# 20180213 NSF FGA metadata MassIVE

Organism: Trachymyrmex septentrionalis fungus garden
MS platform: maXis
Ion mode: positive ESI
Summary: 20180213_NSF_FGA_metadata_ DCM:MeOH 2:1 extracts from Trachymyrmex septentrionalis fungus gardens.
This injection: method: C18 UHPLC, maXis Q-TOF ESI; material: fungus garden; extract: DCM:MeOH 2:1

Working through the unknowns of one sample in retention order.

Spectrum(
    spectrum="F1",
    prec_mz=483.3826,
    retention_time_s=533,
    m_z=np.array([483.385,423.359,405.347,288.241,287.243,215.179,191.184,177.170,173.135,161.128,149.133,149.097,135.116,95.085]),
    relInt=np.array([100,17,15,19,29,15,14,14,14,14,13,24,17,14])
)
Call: Tentative composition C32H51O3+.

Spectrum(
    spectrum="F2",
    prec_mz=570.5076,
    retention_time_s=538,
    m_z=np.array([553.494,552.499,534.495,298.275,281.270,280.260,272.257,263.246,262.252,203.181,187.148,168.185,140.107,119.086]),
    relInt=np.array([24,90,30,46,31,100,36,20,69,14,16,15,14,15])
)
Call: Ion formula C34H68NO5+; adduct and structure open.

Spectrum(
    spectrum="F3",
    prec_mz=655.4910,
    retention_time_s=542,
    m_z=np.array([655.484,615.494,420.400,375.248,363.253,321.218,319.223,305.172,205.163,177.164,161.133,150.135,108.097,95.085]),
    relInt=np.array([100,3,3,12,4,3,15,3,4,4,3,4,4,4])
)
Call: Tentative composition C39H68NaO6+. The call may need more than this one scan.
Peaks:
  95.085 C7H11+
  161.133 C12H17+
  177.164 C13H21+
  319.223 C18H32NaO3+
  363.253 C22H35O4+
  375.248 C21H36NaO4+

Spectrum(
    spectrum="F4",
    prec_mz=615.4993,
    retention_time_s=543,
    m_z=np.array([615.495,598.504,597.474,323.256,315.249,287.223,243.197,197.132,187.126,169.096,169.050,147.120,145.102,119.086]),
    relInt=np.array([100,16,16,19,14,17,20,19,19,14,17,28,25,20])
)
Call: Tentative composition C39H67O5+.

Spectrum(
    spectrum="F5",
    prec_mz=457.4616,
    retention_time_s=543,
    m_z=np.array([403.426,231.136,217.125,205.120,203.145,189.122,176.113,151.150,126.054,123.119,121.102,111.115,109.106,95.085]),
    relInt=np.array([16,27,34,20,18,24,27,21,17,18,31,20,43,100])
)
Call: Low-mass fragments fit 111.115 C8H15+, 95.085 C7H11+.

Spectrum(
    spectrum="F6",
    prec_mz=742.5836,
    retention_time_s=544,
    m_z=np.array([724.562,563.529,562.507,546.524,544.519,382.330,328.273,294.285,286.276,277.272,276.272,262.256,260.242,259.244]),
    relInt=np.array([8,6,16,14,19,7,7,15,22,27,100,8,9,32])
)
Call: Ion formula C42H80NO9+; adduct and structure open. Much of the strong signal is not assigned to this ion.

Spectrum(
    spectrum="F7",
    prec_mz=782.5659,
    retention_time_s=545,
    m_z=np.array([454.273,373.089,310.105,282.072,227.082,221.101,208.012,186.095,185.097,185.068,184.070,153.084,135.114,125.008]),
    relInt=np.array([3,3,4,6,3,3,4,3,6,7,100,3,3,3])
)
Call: Tentative composition C44H81NO8P+.

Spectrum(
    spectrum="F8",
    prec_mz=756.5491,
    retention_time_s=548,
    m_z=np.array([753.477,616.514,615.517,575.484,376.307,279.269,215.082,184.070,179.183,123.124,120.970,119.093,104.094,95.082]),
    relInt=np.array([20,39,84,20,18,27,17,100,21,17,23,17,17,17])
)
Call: Tentative composition C42H79NO8P+.

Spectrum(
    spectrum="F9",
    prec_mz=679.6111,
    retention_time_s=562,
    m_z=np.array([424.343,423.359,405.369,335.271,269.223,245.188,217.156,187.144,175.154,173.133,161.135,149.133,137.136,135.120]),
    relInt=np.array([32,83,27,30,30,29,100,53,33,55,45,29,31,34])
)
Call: Low-mass fragments fit 173.133 C13H17+, 149.133 C11H17+.

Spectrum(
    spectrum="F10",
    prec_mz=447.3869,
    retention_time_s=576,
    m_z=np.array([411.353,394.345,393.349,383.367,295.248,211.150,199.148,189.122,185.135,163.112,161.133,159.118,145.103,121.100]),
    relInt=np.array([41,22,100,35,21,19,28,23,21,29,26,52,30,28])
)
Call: Low-mass fragments fit 161.133 C12H17+.

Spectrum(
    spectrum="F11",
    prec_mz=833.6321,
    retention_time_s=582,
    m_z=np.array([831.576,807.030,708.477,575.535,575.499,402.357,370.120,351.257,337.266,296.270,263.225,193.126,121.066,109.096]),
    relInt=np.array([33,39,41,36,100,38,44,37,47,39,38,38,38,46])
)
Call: Low-mass fragments fit 121.066 C8H9O+.

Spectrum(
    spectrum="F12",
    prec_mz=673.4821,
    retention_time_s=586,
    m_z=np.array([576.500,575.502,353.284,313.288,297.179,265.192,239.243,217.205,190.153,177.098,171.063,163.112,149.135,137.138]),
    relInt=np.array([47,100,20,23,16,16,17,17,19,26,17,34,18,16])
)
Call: Tentatively the lipid PA 34:2 (C37H69O8P, [M+H]+).

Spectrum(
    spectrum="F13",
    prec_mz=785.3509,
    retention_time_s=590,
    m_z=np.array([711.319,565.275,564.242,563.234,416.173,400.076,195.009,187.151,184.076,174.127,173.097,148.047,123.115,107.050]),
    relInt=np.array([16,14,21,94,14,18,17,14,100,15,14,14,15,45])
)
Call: Low-mass fragments fit 107.050 C7H7O+.

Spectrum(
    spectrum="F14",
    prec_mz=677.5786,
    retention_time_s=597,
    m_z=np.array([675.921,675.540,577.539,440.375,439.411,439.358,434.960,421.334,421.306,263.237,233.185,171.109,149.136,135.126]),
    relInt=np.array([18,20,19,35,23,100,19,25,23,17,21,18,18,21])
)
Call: No confident match or formula.

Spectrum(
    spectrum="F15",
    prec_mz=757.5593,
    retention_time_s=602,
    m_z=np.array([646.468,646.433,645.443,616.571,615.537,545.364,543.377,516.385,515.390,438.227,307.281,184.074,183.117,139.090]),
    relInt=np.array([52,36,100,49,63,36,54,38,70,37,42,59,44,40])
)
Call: Not annotated.
